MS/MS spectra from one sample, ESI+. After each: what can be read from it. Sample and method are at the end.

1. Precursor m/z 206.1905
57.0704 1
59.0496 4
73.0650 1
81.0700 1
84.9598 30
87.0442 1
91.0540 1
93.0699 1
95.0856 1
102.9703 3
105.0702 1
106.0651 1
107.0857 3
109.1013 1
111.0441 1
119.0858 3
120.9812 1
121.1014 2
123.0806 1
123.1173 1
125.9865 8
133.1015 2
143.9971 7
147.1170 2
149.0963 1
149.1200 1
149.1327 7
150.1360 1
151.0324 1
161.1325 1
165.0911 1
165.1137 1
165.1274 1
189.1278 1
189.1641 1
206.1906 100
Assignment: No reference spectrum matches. Formula: undetermined. Small ions: 149.1327 C11H17+, 147.1170 C11H15+, 133.1015 C10H13+, 121.1014 C9H13+, 119.0858 C9H11+, 107.0857 C8H11+. Retention time: 262 s.

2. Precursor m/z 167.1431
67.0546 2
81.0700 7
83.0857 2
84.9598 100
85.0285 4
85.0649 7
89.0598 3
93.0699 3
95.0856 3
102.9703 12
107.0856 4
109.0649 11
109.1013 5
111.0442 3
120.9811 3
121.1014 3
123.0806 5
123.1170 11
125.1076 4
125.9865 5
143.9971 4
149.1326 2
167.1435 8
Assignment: C11H19O+; most likely C11H18O as [M+H]+. No structure assigned. Some main peaks are unassigned, so the spectrum may be mixed. Retention time: 262 s.

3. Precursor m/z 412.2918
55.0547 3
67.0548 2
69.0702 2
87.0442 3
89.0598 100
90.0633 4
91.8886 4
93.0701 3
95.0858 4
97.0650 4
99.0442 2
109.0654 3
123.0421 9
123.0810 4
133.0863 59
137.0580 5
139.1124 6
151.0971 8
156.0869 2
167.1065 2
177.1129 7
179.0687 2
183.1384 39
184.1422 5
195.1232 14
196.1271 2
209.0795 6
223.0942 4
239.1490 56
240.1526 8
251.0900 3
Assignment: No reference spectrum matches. Formula: undetermined. Small ions: 151.0971 C6H15O4+, 139.1124 C9H15O+, 133.0863 C6H13O3+, 89.0598 C4H9O2+. Commonly read as 133.0863 (polyethylene glycol unit), 89.0598 (polyethylene glycol unit), though other structures fit. Retention time: 263 s.

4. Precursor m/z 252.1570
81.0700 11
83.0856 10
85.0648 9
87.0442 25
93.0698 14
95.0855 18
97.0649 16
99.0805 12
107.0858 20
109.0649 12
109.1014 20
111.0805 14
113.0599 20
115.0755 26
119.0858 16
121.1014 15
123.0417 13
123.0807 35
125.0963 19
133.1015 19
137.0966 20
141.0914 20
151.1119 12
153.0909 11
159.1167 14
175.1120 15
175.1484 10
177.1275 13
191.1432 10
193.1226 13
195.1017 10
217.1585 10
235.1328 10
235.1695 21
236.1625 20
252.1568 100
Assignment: C12H23NNaO3+; most likely C12H23NO3 as [M+Na]+. No structure assigned. Another ion of the same compound would help confirm this. Estimated probability 0.86. Retention time: 266 s.
Peak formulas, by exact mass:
- 81.0700 C6H9+
- 83.0856 C6H11+
- 85.0648 C5H9O+
- 87.0442 C4H7O2+
- 93.0698 C7H9+
- 95.0855 C7H11+
- 97.0649 C6H9O+
- 99.0805 C6H11O+
- 107.0858 C8H11+
- 109.0649 C7H9O+
- 109.1014 C8H13+
- 111.0805 C7H11O+
- 113.0599 C6H9O2+
- 115.0755 C6H11O2+
- 119.0858 C9H11+
- 121.1014 C9H13+
- 123.0417 C5H8NaO2+
- 123.0807 C8H11O+
- 125.0963 C8H13O+
- 133.1015 C10H13+
- 137.0966 C9H13O+
- 141.0914 C8H13O2+
- 151.1119 C10H15O+
- 153.0909 C9H13O2+
- 159.1167 C12H15+
- 175.1120 C12H15O+
- 177.1275 C12H17O+
- 193.1226 C12H17O2+
- 252.1568 C12H23NNaO3+ (precursor)

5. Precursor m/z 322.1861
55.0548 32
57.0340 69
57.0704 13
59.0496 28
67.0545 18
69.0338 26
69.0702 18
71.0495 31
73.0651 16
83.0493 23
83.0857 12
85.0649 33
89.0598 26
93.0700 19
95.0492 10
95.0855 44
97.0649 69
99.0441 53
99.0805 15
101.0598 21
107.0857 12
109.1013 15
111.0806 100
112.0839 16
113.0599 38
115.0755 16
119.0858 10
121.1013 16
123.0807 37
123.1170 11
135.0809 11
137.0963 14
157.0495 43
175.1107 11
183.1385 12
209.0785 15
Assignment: C14H28NO7+; most likely C14H24O7 as [M+NH4]+. No structure assigned. Estimated probability 0.84. Retention time: 266 s.
Peak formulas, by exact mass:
- 55.0548 C4H7+
- 57.0340 C3H5O+
- 57.0704 C4H9+
- 59.0496 C3H7O+
- 67.0545 C5H7+
- 69.0338 C4H5O+
- 69.0702 C5H9+
- 71.0495 C4H7O+
- 73.0651 C4H9O+
- 83.0493 C5H7O+
- 83.0857 C6H11+
- 85.0649 C5H9O+
- 89.0598 C4H9O2+
- 93.0700 C7H9+
- 95.0492 C6H7O+
- 95.0855 C7H11+
- 97.0649 C6H9O+
- 99.0441 C5H7O2+
- 99.0805 C6H11O+
- 101.0598 C5H9O2+
- 107.0857 C8H11+
- 109.1013 C8H13+
- 111.0806 C7H11O+
- 113.0599 C6H9O2+
- 115.0755 C6H11O2+
- 119.0858 C9H11+
- 121.1013 C9H13+
- 123.0807 C8H11O+
- 123.1170 C9H15+
- 135.0809 C9H11O+
- 137.0963 C9H13O+
- 157.0495 C7H9O4+
- 183.1385 C11H19O2+

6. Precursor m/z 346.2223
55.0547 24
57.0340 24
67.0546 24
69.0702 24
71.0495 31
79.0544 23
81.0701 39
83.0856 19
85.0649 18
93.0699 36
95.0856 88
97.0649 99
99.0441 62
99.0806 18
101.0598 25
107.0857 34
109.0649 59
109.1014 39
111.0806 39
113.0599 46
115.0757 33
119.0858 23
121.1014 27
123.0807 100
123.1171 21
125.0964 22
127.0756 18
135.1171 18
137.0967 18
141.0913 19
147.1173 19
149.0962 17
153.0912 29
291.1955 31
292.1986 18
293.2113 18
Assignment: C17H32NO6+; most likely C17H28O6 as [M+NH4]+. No structure assigned. Estimated probability 0.87. Retention time: 268 s.
Peak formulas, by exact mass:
- 55.0547 C4H7+
- 57.0340 C3H5O+
- 67.0546 C5H7+
- 69.0702 C5H9+
- 71.0495 C4H7O+
- 79.0544 C6H7+
- 81.0701 C6H9+
- 83.0856 C6H11+
- 85.0649 C5H9O+
- 93.0699 C7H9+
- 95.0856 C7H11+
- 97.0649 C6H9O+
- 99.0441 C5H7O2+
- 99.0806 C6H11O+
- 101.0598 C5H9O2+
- 107.0857 C8H11+
- 109.0649 C7H9O+
- 109.1014 C8H13+
- 111.0806 C7H11O+
- 113.0599 C6H9O2+
- 115.0757 C6H11O2+
- 119.0858 C9H11+
- 121.1014 C9H13+
- 123.0807 C8H11O+
- 123.1171 C9H15+
- 125.0964 C8H13O+
- 127.0756 C7H11O2+
- 135.1171 C10H15+
- 137.0967 C9H13O+
- 141.0913 C8H13O2+
- 147.1173 C11H15+
- 149.0962 C10H13O+
- 153.0912 C9H13O2+

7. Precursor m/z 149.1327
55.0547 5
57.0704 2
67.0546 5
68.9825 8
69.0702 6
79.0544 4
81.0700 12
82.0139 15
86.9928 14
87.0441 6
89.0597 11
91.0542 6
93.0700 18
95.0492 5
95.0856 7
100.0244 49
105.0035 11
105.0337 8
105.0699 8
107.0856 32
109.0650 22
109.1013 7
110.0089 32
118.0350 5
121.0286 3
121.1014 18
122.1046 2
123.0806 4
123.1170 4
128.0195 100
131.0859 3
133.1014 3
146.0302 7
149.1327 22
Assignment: Composition C11H17+; not identified further. Some main peaks are unassigned, so the spectrum may be mixed. Retention time: 268 s.

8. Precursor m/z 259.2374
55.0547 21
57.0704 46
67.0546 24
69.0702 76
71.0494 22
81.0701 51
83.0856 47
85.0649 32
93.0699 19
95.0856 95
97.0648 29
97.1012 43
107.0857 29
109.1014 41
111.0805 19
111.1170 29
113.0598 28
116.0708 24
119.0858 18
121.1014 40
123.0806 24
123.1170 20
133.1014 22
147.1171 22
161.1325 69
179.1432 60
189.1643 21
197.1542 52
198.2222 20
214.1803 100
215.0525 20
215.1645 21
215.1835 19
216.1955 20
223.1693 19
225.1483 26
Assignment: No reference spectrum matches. Formula: undetermined. Precursor loses C2H7N to 214.1803. Small ions: 116.0708 C5H10NO2+, 111.1170 C8H15+, 97.1012 C7H13+, 85.0649 C5H9O+, 83.0856 C6H11+, 71.0494 C4H7O+, 69.0702 C5H9+, 57.0704 C4H9+, 55.0547 C4H7+. Retention time: 269 s.

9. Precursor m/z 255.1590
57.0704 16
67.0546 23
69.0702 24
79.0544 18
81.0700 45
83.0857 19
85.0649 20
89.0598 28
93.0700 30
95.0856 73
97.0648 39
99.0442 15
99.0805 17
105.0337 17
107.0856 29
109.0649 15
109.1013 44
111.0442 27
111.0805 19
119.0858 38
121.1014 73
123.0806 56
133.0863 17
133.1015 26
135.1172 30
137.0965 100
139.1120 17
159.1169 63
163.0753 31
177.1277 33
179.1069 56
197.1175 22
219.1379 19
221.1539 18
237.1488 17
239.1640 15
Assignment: Best ion formula, uncertain: C14H23O4+. The call may need more than this one scan. Estimated probability 0.67. Retention time: 269 s.
Peak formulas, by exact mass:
- 57.0704 C4H9+
- 67.0546 C5H7+
- 69.0702 C5H9+
- 79.0544 C6H7+
- 81.0700 C6H9+
- 83.0857 C6H11+
- 85.0649 C5H9O+
- 93.0700 C7H9+
- 95.0856 C7H11+
- 97.0648 C6H9O+
- 99.0442 C5H7O2+
- 99.0805 C6H11O+
- 105.0337 C7H5O+
- 107.0856 C8H11+
- 109.0649 C7H9O+
- 109.1013 C8H13+
- 111.0442 C6H7O2+
- 111.0805 C7H11O+
- 119.0858 C9H11+
- 121.1014 C9H13+
- 123.0806 C8H11O+
- 133.1015 C10H13+
- 135.1172 C10H15+
- 137.0965 C9H13O+
- 139.1120 C9H15O+
- 159.1169 C12H15+
- 177.1277 C12H17O+
- 179.1069 C11H15O2+
- 197.1175 C11H17O3+
- 219.1379 C14H19O2+
- 237.1488 C14H21O3+

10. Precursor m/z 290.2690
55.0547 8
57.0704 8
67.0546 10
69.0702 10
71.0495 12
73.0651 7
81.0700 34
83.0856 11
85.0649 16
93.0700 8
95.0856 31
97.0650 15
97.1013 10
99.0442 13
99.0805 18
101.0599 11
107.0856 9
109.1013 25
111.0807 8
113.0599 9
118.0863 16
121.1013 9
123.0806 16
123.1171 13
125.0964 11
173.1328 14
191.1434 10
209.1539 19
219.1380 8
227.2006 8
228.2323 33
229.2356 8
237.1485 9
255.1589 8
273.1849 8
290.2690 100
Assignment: Best ion formula, uncertain: C16H36NO3+. The call may need more than this one scan. Estimated probability 0.72. Retention time: 269 s.
Peak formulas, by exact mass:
- 55.0547 C4H7+
- 57.0704 C4H9+
- 67.0546 C5H7+
- 69.0702 C5H9+
- 71.0495 C4H7O+
- 73.0651 C4H9O+
- 81.0700 C6H9+
- 83.0856 C6H11+
- 85.0649 C5H9O+
- 93.0700 C7H9+
- 95.0856 C7H11+
- 97.0650 C6H9O+
- 97.1013 C7H13+
- 99.0442 C5H7O2+
- 99.0805 C6H11O+
- 101.0599 C5H9O2+
- 107.0856 C8H11+
- 109.1013 C8H13+
- 111.0807 C7H11O+
- 113.0599 C6H9O2+
- 118.0863 C5H12NO2+
- 121.1013 C9H13+
- 123.0806 C8H11O+
- 123.1171 C9H15+
- 125.0964 C8H13O+
- 227.2006 C14H27O2+
- 228.2323 C14H30NO+
- 290.2690 C16H36NO3+ (precursor)

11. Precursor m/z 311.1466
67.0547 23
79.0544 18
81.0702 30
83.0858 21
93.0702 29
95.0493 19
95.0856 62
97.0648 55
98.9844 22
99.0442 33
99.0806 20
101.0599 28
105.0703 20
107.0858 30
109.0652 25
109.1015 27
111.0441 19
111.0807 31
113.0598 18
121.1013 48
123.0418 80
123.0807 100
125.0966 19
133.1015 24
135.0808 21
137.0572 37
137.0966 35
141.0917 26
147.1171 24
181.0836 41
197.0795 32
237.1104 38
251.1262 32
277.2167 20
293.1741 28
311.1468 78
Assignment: Best ion formula, uncertain: C14H24NaO6+. Estimated probability 0.62. Retention time: 270 s.
Peak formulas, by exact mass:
- 67.0547 C5H7+
- 79.0544 C6H7+
- 81.0702 C6H9+
- 83.0858 C6H11+
- 93.0702 C7H9+
- 95.0493 C6H7O+
- 95.0856 C7H11+
- 97.0648 C6H9O+
- 99.0442 C5H7O2+
- 99.0806 C6H11O+
- 101.0599 C5H9O2+
- 105.0703 C8H9+
- 107.0858 C8H11+
- 109.0652 C7H9O+
- 109.1015 C8H13+
- 111.0441 C6H7O2+
- 111.0807 C7H11O+
- 113.0598 C6H9O2+
- 121.1013 C9H13+
- 123.0418 C5H8NaO2+
- 123.0807 C8H11O+
- 125.0966 C8H13O+
- 133.1015 C10H13+
- 135.0808 C9H11O+
- 137.0572 C6H10NaO2+
- 137.0966 C9H13O+
- 141.0917 C8H13O2+
- 147.1171 C11H15+
- 181.0836 C8H14NaO3+
- 197.0795 C8H14NaO4+
- 237.1104 C11H18NaO4+
- 251.1262 C12H20NaO4+
- 311.1468 C14H24NaO6+ (precursor)

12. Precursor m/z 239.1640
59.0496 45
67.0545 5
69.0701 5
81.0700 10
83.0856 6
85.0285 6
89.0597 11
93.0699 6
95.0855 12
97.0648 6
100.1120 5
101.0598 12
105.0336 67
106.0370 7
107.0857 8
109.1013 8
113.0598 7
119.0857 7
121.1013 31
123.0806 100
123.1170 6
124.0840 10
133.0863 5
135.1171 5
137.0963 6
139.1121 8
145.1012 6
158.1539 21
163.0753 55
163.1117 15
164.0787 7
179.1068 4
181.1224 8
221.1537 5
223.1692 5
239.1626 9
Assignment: Best ion formula, uncertain: C14H23O3+. Estimated probability 0.59. Retention time: 271 s.
Peak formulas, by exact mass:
- 59.0496 C3H7O+
- 67.0545 C5H7+
- 69.0701 C5H9+
- 81.0700 C6H9+
- 83.0856 C6H11+
- 85.0285 C4H5O2+
- 93.0699 C7H9+
- 95.0855 C7H11+
- 97.0648 C6H9O+
- 101.0598 C5H9O2+
- 105.0336 C7H5O+
- 107.0857 C8H11+
- 109.1013 C8H13+
- 113.0598 C6H9O2+
- 119.0857 C9H11+
- 121.1013 C9H13+
- 123.0806 C8H11O+
- 123.1170 C9H15+
- 135.1171 C10H15+
- 137.0963 C9H13O+
- 139.1121 C9H15O+
- 145.1012 C11H13+
- 163.1117 C11H15O+
- 179.1068 C11H15O2+
- 181.1224 C11H17O2+
- 221.1537 C14H21O2+
- 239.1626 C14H23O3+ (precursor)
Possible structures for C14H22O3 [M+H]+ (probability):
- 2-[(3S,4R)-4-methyl-2-oxo-3-(3-oxobutyl)cyclohexyl]propanal, CC(=O)CCC1C(=O)C(C(C)C=O)CCC1C: 10%
- 2,6-dimethyl-2,6-bis(2-oxopropyl)cyclohexan-1-one, CC(=O)CC1(C)CCCC(C)(CC(C)=O)C1=O: 6%
- other: 84%

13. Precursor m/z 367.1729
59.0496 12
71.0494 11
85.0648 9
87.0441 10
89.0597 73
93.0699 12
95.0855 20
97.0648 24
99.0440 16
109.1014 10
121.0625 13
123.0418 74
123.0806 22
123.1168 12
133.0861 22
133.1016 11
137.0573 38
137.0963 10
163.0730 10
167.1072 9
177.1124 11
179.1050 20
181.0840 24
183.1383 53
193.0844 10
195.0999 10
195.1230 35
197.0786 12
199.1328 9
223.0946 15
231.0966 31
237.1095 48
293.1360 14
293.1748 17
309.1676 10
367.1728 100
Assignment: Best ion formula, uncertain: C17H28NaO7+. Estimated probability 0.60. Retention time: 271 s.
Peak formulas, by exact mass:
- 59.0496 C3H7O+
- 71.0494 C4H7O+
- 85.0648 C5H9O+
- 87.0441 C4H7O2+
- 89.0597 C4H9O2+
- 93.0699 C7H9+
- 95.0855 C7H11+
- 97.0648 C6H9O+
- 99.0440 C5H7O2+
- 109.1014 C8H13+
- 121.0625 C6H10NaO+
- 123.0418 C5H8NaO2+
- 123.0806 C8H11O+
- 123.1168 C9H15+
- 133.0861 C6H13O3+
- 133.1016 C10H13+
- 137.0573 C6H10NaO2+
- 137.0963 C9H13O+
- 163.0730 C8H12NaO2+
- 167.1072 C10H15O2+
- 177.1124 C8H17O4+
- 179.1050 C9H16NaO2+
- 181.0840 C8H14NaO3+
- 183.1383 C11H19O2+
- 193.0844 C9H14NaO3+
- 195.0999 C9H16NaO3+
- 195.1230 C8H19O5+
- 197.0786 C8H14NaO4+
- 199.1328 C11H19O3+
- 223.0946 C10H16NaO4+
- 237.1095 C11H18NaO4+
- 293.1360 C14H22NaO5+
- 293.1748 C17H25O4+
- 309.1676 C15H26NaO5+
- 367.1728 C17H28NaO7+ (precursor)

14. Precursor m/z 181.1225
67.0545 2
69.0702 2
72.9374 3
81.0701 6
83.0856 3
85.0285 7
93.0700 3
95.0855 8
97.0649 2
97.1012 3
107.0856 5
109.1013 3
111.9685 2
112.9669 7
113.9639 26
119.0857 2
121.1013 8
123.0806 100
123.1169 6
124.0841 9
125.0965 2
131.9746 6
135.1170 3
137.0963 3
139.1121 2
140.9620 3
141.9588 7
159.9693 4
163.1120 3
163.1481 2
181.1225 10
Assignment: Best ion formula, uncertain: C11H17O2+. The call may need more than this one scan. Estimated probability 0.73. Retention time: 271 s.
Peak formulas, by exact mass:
- 81.0701 C6H9+
- 85.0285 C4H5O2+
- 95.0855 C7H11+
- 107.0856 C8H11+
- 121.1013 C9H13+
- 123.0806 C8H11O+
- 123.1169 C9H15+
- 181.1225 C11H17O2+ (precursor)

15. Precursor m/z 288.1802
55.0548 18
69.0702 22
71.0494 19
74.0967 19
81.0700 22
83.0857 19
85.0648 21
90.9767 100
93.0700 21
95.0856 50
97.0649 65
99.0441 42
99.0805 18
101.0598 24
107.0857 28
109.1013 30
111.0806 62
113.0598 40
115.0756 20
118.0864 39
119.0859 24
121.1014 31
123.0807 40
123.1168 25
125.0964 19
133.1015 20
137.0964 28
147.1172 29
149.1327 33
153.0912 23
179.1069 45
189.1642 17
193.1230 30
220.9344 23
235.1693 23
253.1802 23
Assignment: Best ion formula, uncertain: C14H26NO5+. Estimated probability 0.59. Retention time: 272 s.
Peak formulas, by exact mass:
- 55.0548 C4H7+
- 69.0702 C5H9+
- 71.0494 C4H7O+
- 81.0700 C6H9+
- 83.0857 C6H11+
- 85.0648 C5H9O+
- 93.0700 C7H9+
- 95.0856 C7H11+
- 97.0649 C6H9O+
- 99.0441 C5H7O2+
- 99.0805 C6H11O+
- 101.0598 C5H9O2+
- 107.0857 C8H11+
- 109.1013 C8H13+
- 111.0806 C7H11O+
- 113.0598 C6H9O2+
- 115.0756 C6H11O2+
- 119.0859 C9H11+
- 121.1014 C9H13+
- 123.0807 C8H11O+
- 123.1168 C9H15+
- 125.0964 C8H13O+
- 133.1015 C10H13+
- 137.0964 C9H13O+
- 147.1172 C11H15+
- 149.1327 C11H17+
- 153.0912 C9H13O2+
- 179.1069 C11H15O2+
- 193.1230 C12H17O2+

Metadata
Instrument: Q Exactive
Study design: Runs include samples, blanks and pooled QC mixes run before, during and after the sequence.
Run type: blank
Study: Laboratory UC Berkeley Metabolomics
MassIVE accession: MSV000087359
